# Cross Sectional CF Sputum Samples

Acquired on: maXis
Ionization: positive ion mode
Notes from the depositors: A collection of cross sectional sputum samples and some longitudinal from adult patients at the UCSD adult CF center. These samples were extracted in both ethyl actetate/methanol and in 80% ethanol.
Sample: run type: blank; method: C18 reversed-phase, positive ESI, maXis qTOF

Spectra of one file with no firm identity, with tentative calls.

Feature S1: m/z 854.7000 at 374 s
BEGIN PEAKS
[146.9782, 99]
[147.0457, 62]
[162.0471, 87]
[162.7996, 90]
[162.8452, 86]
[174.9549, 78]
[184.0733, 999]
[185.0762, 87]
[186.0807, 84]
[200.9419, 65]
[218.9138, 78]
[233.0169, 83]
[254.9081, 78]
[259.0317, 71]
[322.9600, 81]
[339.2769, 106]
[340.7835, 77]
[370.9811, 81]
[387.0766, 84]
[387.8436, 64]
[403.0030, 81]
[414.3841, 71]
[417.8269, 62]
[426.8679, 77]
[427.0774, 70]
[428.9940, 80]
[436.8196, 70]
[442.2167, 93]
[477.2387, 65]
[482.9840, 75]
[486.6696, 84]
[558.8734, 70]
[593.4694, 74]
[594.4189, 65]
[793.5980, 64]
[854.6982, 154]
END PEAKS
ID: Tentative composition C50H97NO7P+.
Peak formulas, by exact mass: m/z 184.0733 C5H15NO4P+ | m/z 593.4694 C36H66O4P+ | m/z 854.6982 precursor

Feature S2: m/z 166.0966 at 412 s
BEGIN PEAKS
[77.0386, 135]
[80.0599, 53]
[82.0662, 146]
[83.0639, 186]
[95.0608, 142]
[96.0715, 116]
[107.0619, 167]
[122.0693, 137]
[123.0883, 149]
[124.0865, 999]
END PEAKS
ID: Tentative composition C8H12N3O+.
Peak formulas, by exact mass: m/z 77.0386 C6H5+ (loss of C2H7N3O) | m/z 82.0662 C5H8N+ (loss of C3H4N2O) | m/z 95.0608 C5H7N2+ (loss of C3H5NO) | m/z 124.0865 C6H10N3+ (loss of C2H2O)

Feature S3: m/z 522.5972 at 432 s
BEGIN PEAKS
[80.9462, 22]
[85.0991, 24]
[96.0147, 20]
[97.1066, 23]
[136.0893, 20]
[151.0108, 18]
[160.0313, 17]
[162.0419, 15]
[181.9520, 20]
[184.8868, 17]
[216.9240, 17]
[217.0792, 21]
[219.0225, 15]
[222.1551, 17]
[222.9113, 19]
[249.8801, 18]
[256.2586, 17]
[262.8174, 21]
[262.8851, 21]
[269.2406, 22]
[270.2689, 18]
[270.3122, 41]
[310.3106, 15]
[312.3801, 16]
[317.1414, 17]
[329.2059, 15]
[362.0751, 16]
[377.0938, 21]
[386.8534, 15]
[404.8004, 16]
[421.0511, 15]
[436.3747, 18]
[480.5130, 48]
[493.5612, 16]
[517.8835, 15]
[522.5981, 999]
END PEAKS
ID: Tentative composition C36H76N+.

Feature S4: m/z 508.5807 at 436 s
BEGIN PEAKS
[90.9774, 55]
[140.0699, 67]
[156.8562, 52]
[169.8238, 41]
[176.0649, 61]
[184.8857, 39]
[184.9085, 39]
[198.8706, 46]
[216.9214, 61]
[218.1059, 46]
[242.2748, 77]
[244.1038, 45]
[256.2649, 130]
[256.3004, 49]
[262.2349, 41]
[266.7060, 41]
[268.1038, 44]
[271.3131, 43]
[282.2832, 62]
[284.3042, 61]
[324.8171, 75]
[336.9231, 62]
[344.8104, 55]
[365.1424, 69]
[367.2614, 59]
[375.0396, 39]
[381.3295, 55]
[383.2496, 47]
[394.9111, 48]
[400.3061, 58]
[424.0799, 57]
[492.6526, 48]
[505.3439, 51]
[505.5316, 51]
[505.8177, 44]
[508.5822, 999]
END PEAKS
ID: Tentative composition C35H74N+.
